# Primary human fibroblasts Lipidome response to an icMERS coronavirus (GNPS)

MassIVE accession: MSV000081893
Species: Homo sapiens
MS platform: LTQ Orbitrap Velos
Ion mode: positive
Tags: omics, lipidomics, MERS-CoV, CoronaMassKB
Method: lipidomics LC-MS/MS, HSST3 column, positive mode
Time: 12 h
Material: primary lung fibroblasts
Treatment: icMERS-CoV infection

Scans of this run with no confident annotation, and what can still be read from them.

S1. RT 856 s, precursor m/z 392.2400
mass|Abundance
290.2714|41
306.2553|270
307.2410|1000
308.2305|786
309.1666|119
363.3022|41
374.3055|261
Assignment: Tentative composition C22H34NO5+. Some main peaks are unassigned, so the spectrum may be mixed.

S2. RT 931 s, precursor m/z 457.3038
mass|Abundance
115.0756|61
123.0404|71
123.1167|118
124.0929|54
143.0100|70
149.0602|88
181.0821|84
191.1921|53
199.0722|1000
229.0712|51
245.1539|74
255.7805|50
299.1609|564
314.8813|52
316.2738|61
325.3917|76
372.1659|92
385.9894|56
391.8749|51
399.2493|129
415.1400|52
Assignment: Low-mass fragments fit 123.1167 C9H15+, 115.0756 C6H11O2+. No formula scored well. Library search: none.

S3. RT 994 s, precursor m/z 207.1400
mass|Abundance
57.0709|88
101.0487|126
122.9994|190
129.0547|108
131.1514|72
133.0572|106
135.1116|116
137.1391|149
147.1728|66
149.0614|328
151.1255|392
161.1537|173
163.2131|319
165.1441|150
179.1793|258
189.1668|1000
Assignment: Low-mass fragments fit 161.1537 C9H21O2+, 57.0709 C4H9+. No formula scored well. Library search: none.

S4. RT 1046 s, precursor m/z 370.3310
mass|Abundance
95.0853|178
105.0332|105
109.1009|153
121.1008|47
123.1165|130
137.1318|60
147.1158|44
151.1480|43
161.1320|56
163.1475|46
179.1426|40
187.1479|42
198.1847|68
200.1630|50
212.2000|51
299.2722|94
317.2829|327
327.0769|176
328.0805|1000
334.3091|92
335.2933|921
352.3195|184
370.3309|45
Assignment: Tentative composition C22H44NO3+. Another ion of the same compound would help confirm this.
Annotated peaks: m/z 95.0853 C7H11+; m/z 105.0332 C7H5O+; m/z 109.1009 C8H13+; m/z 121.1008 C9H13+; m/z 123.1165 C9H15+; m/z 137.1318 C10H17+; m/z 147.1158 C11H15+; m/z 151.1480 C11H19+; m/z 161.1320 C12H17+; m/z 163.1475 C12H19+; m/z 179.1426 C12H19O+; m/z 187.1479 C14H19+; m/z 198.1847 C12H24NO+; m/z 200.1630 C11H22NO2+; m/z 212.2000 C13H26NO+; m/z 299.2722 C22H35+ (loss of H9NO3); m/z 317.2829 C22H37O+ (loss of 2 H2O + NH3); m/z 334.3091 C22H40NO+ (loss of 2 H2O); m/z 335.2933 C22H39O2+ (loss of H2O + NH3); m/z 352.3195 C22H42NO2+ (loss of H2O); m/z 370.3309 C22H44NO3+ precursor

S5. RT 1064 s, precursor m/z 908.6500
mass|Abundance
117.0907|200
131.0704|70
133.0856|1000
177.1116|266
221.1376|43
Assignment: Tentatively CCCCCCCCCCCCOCCOCCOCCOCCOCCOCCOCCOCCOCCOCCOCCOCCOCCOCCOCCOCCO or a related isomer (C44H90O17, [M+NH4]+). Class: Organooxygen compounds.
Annotated peaks: m/z 117.0907 C6H13O2+; m/z 131.0704 C6H11O3+; m/z 133.0856 C6H13O3+; m/z 177.1116 C8H17O4+; m/z 221.1376 C10H21O5+
Possible structures for C44H90O17 [M+NH4]+ (probability): CCCCCCCCCCCCOCCOCCOCCOCCOCCOCCOCCOCCOCCOCCOCCOCCOCCOCCOCCOCCO: 35%; not listed: 65%

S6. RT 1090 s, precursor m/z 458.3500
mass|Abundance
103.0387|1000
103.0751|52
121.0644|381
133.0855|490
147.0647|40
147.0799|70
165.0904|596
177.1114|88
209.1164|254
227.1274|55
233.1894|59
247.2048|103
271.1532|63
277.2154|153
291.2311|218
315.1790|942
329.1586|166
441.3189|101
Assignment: Tentatively CCCCCCC(C)(C)c1ccc(OCCOCCOCCOCCOCCO)cc1 or a related isomer (C25H44O6, [M+NH4]+). Class: Benzene and substituted derivatives.
Annotated peaks: m/z 103.0387 C4H7O3+; m/z 103.0751 C5H11O2+; m/z 121.0644 C8H9O+; m/z 147.0647 C6H11O4+; m/z 147.0799 C10H11O+; m/z 165.0904 C10H13O2+; m/z 209.1164 C12H17O3+; m/z 227.1274 C12H19O4+; m/z 233.1894 C16H25O+; m/z 247.2048 C17H27O+; m/z 271.1532 C14H23O5+; m/z 315.1790 C16H27O6+; m/z 441.3189 C25H45O6+ (loss of NH3)
Possible structures for C25H44O6 [M+NH4]+ (probability): CCCCCCC(C)(C)c1ccc(OCCOCCOCCOCCOCCO)cc1: 22%; CCCCCCCCCc1ccc(OCCOCCOCCOCCOCCO)cc1: 16%; not listed: 62%

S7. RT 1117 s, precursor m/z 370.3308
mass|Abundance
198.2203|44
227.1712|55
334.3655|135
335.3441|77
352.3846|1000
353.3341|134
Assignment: Tentative composition C22H44NO3+. Some main peaks are unassigned, so the spectrum may be mixed.

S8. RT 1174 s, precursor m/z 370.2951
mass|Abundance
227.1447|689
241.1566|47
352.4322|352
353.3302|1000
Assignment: The ion is C21H40NO4+. This scan alone may not settle the call. Some main peaks are unassigned, so the spectrum may be mixed.

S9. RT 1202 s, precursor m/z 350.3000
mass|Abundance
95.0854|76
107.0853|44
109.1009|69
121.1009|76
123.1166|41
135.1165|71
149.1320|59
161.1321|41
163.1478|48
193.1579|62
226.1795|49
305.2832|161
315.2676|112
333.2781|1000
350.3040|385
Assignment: Low-mass fragments fit 149.1320 C11H17+, 135.1165 C10H15+, 121.1009 C9H13+, 109.1009 C8H13+, 95.0854 C7H11+. No formula scored well. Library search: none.

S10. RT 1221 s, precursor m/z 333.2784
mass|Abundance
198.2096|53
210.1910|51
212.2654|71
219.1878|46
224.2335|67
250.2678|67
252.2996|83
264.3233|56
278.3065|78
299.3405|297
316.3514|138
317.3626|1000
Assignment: The ion is C22H37O2+. This scan alone may not settle the call. Some main peaks are unassigned, so the spectrum may be mixed.

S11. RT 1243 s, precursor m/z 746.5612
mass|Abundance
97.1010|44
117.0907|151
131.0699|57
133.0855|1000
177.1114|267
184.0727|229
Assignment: Tentatively CCCCCCCCCCCCCOCCOCCOCCOCCOCCOCCOCCOCCOCCOCCOCCOCCO or a related isomer (C37H76O13, [M+NH4]+). Class: Organooxygen compounds.
Annotated peaks: m/z 97.1010 C7H13+; m/z 117.0907 C6H13O2+; m/z 131.0699 C6H11O3+; m/z 133.0855 C6H13O3+; m/z 177.1114 C8H17O4+; m/z 184.0727 C9H12O4+•
Possible structures for C37H76O13 [M+NH4]+ (probability): CCCCCCCCCCCCCOCCOCCOCCOCCOCCOCCOCCOCCOCCOCCOCCOCCO: 35%; CC(C)CCCCCCCCCCOCCOCCOCCOCCOCCOCCOCCOCCOCCOCCOCCOCCO: 6%; not listed: 59%

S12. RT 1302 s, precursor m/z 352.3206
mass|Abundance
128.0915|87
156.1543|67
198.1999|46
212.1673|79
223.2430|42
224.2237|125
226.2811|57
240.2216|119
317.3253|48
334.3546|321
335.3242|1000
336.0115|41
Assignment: The ion is C22H42NO2+. This scan alone may not settle the call. Some main peaks are unassigned, so the spectrum may be mixed.

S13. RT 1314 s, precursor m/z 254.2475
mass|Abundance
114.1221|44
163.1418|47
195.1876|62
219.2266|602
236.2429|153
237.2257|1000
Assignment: The ion is C16H32NO+. This scan alone may not settle the call. Some main peaks are unassigned, so the spectrum may be mixed.

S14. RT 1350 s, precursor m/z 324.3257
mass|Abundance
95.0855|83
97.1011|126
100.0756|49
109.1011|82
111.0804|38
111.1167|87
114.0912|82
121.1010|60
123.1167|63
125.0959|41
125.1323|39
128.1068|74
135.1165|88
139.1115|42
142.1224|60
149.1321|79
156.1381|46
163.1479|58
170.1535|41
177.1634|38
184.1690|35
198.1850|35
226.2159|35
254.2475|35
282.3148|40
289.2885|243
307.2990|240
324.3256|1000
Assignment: Probably FA 21:1 amide, C21H41NO, as [M+H]+.
Annotated peaks: m/z 95.0855 C7H11+; m/z 97.1011 C7H13+; m/z 100.0756 C5H10NO+; m/z 109.1011 C8H13+; m/z 111.0804 C7H11O+; m/z 111.1167 C8H15+; m/z 114.0912 C6H12NO+; m/z 121.1010 C9H13+; m/z 123.1167 C9H15+; m/z 125.0959 C8H13O+; m/z 125.1323 C9H17+; m/z 128.1068 C7H14NO+; m/z 135.1165 C10H15+; m/z 139.1115 C9H15O+; m/z 142.1224 C8H16NO+; m/z 149.1321 C11H17+; m/z 156.1381 C9H18NO+; m/z 163.1479 C12H19+; m/z 170.1535 C10H20NO+; m/z 177.1634 C13H21+; m/z 184.1690 C11H22NO+; m/z 198.1850 C12H24NO+; m/z 226.2159 C14H28NO+ (loss of C7H14); m/z 254.2475 C16H32NO+ (loss of C5H10); m/z 282.3148 C19H40N+ (loss of C2H2O); m/z 289.2885 C21H37+ (loss of H2O + NH3); m/z 307.2990 C21H39O+ (loss of NH3); m/z 324.3256 C21H42NO+ precursor

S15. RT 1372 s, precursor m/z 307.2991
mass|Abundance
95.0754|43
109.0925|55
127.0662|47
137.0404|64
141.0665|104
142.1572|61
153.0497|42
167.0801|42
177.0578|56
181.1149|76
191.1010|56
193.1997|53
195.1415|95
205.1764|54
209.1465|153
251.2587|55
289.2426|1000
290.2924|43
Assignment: The ion is C21H39O+. This scan alone may not settle the call. Some main peaks are unassigned, so the spectrum may be mixed.
